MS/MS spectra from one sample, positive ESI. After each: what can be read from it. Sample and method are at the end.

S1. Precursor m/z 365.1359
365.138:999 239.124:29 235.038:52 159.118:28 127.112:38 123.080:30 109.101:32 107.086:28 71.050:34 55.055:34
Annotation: Best ion formula, uncertain: C20H22NaO5+. (p = 0.61). Retention time: 270 s.
Candidates for C20H22O5 [M+Na]+, with the chance of each: 14% COC1=C(C)C(O)=C(C(=O)C=Cc2ccccc2OC)C(=O)C1(C)C; 86% other
Fragment ions: 55.055 = C4H7+; 71.050 = C4H7O+; 107.086 = C8H11+; 109.101 = C8H13+; 123.080 = C8H11O+; 127.112 = C8H15O+; 159.118 = C12H15+; 365.138 = C20H22NaO5+ (precursor)

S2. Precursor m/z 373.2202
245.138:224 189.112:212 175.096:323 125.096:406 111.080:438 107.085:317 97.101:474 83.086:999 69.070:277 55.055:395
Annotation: Best ion formula, uncertain: C19H33O7+. (p = 0.88). Retention time: 271 s.
Fragment ions: 55.055 = C4H7+; 69.070 = C5H9+; 83.086 = C6H11+; 97.101 = C7H13+; 107.085 = C8H11+; 111.080 = C7H11O+; 125.096 = C8H13O+; 175.096 = C8H15O4+; 189.112 = C9H17O4+; 245.138 = C12H21O5+

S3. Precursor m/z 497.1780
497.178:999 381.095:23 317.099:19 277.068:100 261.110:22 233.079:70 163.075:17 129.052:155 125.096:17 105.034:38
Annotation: Ion C25H30NaO9+, likely [M+Na]+ of C25H30O9; structure open. (p = 0.74). Retention time: 271 s.
Fragment ions: 105.034 = C7H5O+; 125.096 = C8H13O+; 129.052 = C4H10NaO3+; 163.075 = C10H11O2+; 233.079 = C11H14NaO4+; 261.110 = C13H18NaO4+; 277.068 = C12H14NaO6+; 317.099 = C15H18NaO6+; 381.095 = C19H18NaO7+; 497.178 = C25H30NaO9+ (precursor)

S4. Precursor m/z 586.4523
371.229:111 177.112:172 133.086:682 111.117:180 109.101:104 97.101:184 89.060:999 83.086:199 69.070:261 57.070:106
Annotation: Tentatively CCCCCCCCCCCOCCOCCOCCOCCOCCOCCOCCOCCOCCO or a related isomer (C29H60O10, [M+NH4]+). (p = 0.52). Retention time: 272 s.
Candidates for C29H60O10 [M+NH4]+, with the chance of each: 11% CCCCCCCCCCCC(O)COCCOCCOCCOCCOCCOCCOCCOCCO (in silico); 5% CCCCCCCCCCCOCCOCCOCCOCCOCCOCCOCCOCCOCCO; 84% other
Fragment ions: 57.070 = C4H9+; 69.070 = C5H9+; 83.086 = C6H11+; 89.060 = C4H9O2+; 97.101 = C7H13+; 109.101 = C8H13+; 111.117 = C8H15+; 133.086 = C6H13O3+; 177.112 = C8H17O4+; 371.229 = C16H35O9+

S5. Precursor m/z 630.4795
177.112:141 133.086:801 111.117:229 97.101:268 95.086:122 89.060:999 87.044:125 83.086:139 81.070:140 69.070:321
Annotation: Tentatively CCCCCCCCCCCOCCOCCOCCOCCOCCOCCOCCOCCOCCOCCO or a related isomer (C31H64O11, [M+NH4]+). (p = 0.52). Retention time: 273 s.
Candidates for C31H64O11 [M+NH4]+, with the chance of each: 7% CCCCCCCCCCCC(O)COCCOCCOCCOCCOCCOCCOCCOCCOCCO (in silico); 3% CCCCCCCCCCCOCCOCCOCCOCCOCCOCCOCCOCCOCCOCCO; 90% other
Fragment ions: 69.070 = C5H9+; 81.070 = C6H9+; 83.086 = C6H11+; 87.044 = C4H7O2+; 89.060 = C4H9O2+; 95.086 = C7H11+; 97.101 = C7H13+; 111.117 = C8H15+; 133.086 = C6H13O3+; 177.112 = C8H17O4+

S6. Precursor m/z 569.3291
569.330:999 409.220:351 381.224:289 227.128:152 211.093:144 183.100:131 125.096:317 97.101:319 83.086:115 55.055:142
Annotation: Best ion formula, uncertain: C28H50NaO10+. Retention time: 274 s.
Fragment ions: 55.055 = C4H7+; 83.086 = C6H11+; 97.101 = C7H13+; 125.096 = C8H13O+; 183.100 = C8H16NaO3+; 211.093 = C9H16NaO4+; 227.128 = C12H19O4+; 381.224 = C19H34NaO6+; 409.220 = C20H34NaO7+; 569.330 = C28H50NaO10+ (precursor)

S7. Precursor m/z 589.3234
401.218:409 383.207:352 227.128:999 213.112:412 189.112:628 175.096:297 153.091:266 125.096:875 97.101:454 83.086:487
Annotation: Best ion formula, uncertain: C29H49O12+. Retention time: 274 s.
Fragment ions: 83.086 = C6H11+; 97.101 = C7H13+; 125.096 = C8H13O+; 153.091 = C9H13O2+; 175.096 = C8H15O4+; 189.112 = C9H17O4+; 213.112 = C11H17O4+; 227.128 = C12H19O4+; 383.207 = C20H31O7+; 401.218 = C20H33O8+

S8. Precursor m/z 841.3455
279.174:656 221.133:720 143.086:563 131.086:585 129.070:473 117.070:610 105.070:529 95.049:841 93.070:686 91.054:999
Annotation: Fragments with one fitting formula: 143.086 C11H11+, 131.086 C10H11+, 129.070 C10H9+, 117.070 C9H9+, 105.070 C8H9+, 95.049 C6H7O+, 93.070 C7H9+, 91.054 C7H7+. Commonly read as 91.054 (benzyl or tropylium), though other structures fit. Retention time: 274 s.

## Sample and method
Species: Homo sapiens
Mass spectrometer: Q Exactive
Method: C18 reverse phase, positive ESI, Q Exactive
Clinical group: Staphylococcus aureus device infection
Material: skin swab
Extract: ethanol-water (1:1)
Treatment: bacteriophage therapy with antibiotics
Time: day 17
Data set: Bacteriophage
Tags: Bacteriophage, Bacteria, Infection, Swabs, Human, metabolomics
